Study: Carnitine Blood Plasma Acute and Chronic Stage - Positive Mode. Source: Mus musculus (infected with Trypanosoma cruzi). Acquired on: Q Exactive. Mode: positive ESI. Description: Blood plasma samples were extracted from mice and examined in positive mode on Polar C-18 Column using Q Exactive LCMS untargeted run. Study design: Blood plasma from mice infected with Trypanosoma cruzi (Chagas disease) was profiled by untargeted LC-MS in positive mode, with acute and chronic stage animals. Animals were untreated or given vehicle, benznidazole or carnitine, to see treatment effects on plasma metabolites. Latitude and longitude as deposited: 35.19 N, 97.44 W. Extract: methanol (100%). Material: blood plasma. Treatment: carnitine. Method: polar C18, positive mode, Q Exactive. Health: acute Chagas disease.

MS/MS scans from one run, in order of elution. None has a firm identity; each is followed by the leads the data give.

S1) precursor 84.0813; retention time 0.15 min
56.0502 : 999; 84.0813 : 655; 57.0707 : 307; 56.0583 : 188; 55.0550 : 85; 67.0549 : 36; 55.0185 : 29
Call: C5H10N+; most likely C5H9N as [M+H]+. No structure assigned. Confidence 0.85.
Peak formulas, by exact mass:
  55.0550 = C4H7+ (CH3N lost)
  56.0502 = C3H6N+ (C2H4 lost)
  57.0707 = C4H9+ (HCN lost)
  84.0813 = precursor
Candidates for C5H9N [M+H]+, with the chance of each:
  Pentanenitrile, CCCCC#N, p=0.34
  2-Methylbutyronitrile, CCC(C)C#N, p=0.21
  Isovaleronitrile, CC(C)CC#N, p=0.06
  3-methyl-1-azabicyclo[2.1.0]pentane, CC1CN2CC12, p=0.06
  3-ethyl-2-methyl-2H-azirine, CCC1=NC1C, p=0.04
  other, p=0.29

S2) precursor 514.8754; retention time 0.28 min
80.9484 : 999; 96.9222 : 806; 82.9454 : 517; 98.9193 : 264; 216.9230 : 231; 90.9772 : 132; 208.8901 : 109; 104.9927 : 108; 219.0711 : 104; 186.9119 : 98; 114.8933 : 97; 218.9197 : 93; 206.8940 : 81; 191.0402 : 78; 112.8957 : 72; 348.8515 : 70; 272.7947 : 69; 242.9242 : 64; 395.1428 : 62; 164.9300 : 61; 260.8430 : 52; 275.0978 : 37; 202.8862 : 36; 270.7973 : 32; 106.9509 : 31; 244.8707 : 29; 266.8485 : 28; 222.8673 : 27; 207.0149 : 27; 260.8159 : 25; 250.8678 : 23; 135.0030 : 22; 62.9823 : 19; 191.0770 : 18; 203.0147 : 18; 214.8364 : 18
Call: Reads as inorganic or metal-containing ion. Confidence 0.80.

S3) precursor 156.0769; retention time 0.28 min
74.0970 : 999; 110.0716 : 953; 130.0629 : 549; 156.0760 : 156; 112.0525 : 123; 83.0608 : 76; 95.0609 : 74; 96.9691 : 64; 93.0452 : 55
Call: Ion formula C6H10N3O2+; adduct and structure open.

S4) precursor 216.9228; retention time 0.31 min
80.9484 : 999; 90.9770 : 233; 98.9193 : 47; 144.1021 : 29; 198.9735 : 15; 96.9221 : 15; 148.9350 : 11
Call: Likely salt cluster ion: C2O2ClF3Na3+. Confidence 0.97.

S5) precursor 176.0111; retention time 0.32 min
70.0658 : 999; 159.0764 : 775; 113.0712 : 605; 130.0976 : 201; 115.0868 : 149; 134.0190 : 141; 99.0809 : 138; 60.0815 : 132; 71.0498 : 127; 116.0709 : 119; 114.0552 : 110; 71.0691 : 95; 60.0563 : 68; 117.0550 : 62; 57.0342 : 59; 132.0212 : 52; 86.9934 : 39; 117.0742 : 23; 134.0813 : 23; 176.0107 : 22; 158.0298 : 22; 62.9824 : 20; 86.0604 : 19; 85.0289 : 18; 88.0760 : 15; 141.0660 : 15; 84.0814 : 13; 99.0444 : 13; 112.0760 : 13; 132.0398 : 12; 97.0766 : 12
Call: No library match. Formula: undetermined. By mass alone: 71.0498 C4H7O+, 57.0342 C3H5O+.

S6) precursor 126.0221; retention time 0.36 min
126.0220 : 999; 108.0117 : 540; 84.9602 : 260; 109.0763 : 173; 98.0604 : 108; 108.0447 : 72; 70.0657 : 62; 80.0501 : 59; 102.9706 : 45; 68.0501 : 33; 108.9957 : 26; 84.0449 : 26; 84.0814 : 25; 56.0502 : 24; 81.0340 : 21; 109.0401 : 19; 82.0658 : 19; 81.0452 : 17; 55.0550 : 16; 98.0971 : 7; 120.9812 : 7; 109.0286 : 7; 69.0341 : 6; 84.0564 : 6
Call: Taurine, NCCS(=O)(=O)O; C2H7NO3S, [M+H]+. No standard was run.

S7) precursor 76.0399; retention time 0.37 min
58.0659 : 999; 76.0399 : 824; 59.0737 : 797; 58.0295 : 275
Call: Tentative composition C2H6NO2+. Much of the strong signal is not assigned to this ion.

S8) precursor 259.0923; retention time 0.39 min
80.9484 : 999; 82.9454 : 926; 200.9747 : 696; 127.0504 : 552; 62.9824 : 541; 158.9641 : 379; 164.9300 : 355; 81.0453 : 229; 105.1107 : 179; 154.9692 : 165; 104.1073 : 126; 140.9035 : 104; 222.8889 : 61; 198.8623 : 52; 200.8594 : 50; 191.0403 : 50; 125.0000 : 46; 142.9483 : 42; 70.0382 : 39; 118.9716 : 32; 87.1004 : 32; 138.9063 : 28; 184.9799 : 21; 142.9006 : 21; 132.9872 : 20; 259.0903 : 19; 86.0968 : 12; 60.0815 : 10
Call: Tentative composition C10H15N2O6+. Another ion of the same compound would help confirm this. Much of the strong signal is not assigned to this ion.

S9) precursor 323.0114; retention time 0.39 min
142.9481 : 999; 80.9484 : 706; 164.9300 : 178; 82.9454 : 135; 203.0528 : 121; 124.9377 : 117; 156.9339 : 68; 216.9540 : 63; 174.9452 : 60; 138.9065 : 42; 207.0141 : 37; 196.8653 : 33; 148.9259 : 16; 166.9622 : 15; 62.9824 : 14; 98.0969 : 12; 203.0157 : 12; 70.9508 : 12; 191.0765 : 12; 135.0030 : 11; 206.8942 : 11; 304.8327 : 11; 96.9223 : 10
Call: Reads as inorganic or metal-containing ion. Confidence 0.80.

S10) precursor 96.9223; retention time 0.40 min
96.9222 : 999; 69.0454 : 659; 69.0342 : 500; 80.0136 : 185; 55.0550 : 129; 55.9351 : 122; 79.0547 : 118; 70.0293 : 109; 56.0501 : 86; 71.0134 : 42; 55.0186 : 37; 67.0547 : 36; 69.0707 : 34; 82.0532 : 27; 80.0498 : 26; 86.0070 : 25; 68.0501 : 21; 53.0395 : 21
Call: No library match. Formula: undetermined.

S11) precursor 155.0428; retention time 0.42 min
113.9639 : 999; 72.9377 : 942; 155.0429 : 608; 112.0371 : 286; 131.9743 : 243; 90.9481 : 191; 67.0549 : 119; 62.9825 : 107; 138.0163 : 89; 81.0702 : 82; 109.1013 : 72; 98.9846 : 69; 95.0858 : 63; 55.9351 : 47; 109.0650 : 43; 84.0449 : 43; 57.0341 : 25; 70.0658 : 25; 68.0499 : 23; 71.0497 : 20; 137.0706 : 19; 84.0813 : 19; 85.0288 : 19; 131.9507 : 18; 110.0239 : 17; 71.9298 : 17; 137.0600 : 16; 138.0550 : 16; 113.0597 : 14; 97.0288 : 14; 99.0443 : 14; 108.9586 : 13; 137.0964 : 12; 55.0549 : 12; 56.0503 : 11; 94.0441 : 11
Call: Tentative composition C4H8N2NaO3+. Much of the strong signal is not assigned to this ion.

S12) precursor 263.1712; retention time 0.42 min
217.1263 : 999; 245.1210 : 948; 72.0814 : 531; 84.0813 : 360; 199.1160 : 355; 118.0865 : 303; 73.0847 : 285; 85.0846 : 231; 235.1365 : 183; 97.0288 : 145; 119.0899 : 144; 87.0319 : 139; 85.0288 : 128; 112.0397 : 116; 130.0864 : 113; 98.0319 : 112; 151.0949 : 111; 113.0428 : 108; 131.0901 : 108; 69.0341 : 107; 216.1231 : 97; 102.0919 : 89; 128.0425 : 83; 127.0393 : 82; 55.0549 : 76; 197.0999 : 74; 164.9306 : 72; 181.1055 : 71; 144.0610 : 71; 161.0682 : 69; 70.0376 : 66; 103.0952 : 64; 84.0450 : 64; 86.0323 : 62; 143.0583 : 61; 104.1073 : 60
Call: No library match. Formula: undetermined. By mass alone: 118.0865 C5H12NO2+, 104.1073 C5H14NO+, 102.0919 C5H12NO+, 84.0813 C5H10N+, 84.0450 C4H6NO+, 72.0814 C4H10N+, 55.0549 C4H7+.

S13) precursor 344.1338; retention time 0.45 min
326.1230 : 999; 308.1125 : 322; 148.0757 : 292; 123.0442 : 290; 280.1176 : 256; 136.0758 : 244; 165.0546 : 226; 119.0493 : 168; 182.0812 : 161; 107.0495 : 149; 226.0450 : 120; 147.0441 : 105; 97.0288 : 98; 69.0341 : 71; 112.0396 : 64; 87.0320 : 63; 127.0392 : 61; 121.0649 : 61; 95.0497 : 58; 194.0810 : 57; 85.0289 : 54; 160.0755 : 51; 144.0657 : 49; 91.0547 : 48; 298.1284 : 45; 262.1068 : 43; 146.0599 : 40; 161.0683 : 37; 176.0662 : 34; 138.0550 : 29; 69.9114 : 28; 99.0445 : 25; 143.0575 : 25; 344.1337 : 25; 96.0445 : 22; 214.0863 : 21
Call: Ion formula C15H22NO8+; adduct and structure open. Likely class: Carboxylic acids and derivatives. Confidence 1.00.
Peak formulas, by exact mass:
  69.0341 = C4H5O+
  85.0289 = C4H5O2+
  91.0547 = C7H7+
  95.0497 = C6H7O+
  97.0288 = C5H5O2+
  107.0495 = C7H7O+
  112.0396 = C5H6NO2+
  119.0493 = C8H7O+
  121.0649 = C8H9O+
  123.0442 = C7H7O2+
  127.0392 = C6H7O3+
  136.0758 = C8H10NO+
  144.0657 = C6H10NO3+
  146.0599 = C9H8NO+ (C6H14O7 lost)
  147.0441 = C9H7O2+ (C6H15NO6 lost)
  148.0757 = C9H10NO+ (C6H12O7 lost)
  160.0755 = C10H10NO+ (C5H12O7 lost)
  165.0546 = C9H9O3+ (C6H13NO5 lost)
  182.0812 = C9H12NO3+ (C6H10O5 lost)
  194.0810 = C10H12NO3+ (C5H10O5 lost)
  298.1284 = C14H20NO6+ (CH2O2 lost)
  308.1125 = C15H18NO6+ (2 H2O lost)
  344.1337 = precursor

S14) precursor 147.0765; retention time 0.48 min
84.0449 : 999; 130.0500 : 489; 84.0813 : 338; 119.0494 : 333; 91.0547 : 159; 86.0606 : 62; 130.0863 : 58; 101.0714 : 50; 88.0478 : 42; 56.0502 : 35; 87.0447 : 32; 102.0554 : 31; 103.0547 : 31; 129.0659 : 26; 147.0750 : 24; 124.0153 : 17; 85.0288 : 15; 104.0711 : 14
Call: [M+H]+ of C5H10N2O3, probably Glutamine, NC(=O)CCC(N)C(=O)O. Confidence 0.79.
Peak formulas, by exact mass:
  84.0449 = C4H6NO+ (CH5NO2 lost)
  86.0606 = C4H8NO+ (CH3NO2 lost)
  101.0714 = C4H9N2O+ (CH2O2 lost)
  130.0500 = C5H8NO3+ (NH3 lost)
Candidates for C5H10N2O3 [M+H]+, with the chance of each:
  Glutamine, NC(=O)CCC(N)C(=O)O, p=0.79
  other, p=0.21

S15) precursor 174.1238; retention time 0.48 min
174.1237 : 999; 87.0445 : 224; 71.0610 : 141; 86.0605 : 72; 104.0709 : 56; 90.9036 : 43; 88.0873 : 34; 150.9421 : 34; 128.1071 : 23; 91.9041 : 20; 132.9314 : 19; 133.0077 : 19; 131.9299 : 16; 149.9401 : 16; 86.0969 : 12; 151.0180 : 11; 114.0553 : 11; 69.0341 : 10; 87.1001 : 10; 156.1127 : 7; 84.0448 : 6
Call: C7H16N3O2+; most likely C7H15N3O2 as [M+H]+. No structure assigned. Likely class: Carboxylic acids and derivatives. Confidence 0.84.
Peak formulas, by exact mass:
  69.0341 = C4H5O+ (C3H11N3O lost)
  71.0610 = C3H7N2+ (C4H9NO2 lost)
  86.0605 = C4H8NO+ (C3H8N2O lost)
  86.0969 = C5H12N+ (C2H4N2O2 lost)
  87.0445 = C4H7O2+ (C3H9N3 lost)
  88.0873 = C3H10N3+ (C4H6O2 lost)
  104.0709 = C4H10NO2+ (C3H6N2 lost)
  114.0553 = C5H8NO2+ (C2H8N2 lost)
  174.1237 = precursor
Candidates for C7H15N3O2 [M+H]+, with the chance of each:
  4-[[amino(dimethylamino)methylidene]amino]butanoic acid, CN(C)C(N)=NCCCC(=O)O, p=0.16
  CN=C(NC)NCCCC(=O)O (in silico), p=0.14
  other, p=0.70

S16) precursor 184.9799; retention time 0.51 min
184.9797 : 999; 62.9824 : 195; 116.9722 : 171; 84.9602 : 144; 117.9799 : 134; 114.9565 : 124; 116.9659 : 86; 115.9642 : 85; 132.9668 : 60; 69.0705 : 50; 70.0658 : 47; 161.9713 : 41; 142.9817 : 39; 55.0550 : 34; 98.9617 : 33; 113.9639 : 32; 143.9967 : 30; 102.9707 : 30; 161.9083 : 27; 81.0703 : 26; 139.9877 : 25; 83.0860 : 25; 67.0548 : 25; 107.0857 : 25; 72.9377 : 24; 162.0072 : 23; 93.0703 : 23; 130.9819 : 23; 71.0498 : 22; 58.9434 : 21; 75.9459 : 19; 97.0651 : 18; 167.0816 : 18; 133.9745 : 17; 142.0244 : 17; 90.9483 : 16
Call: Reads as inorganic or metal-containing ion. Confidence 0.80.
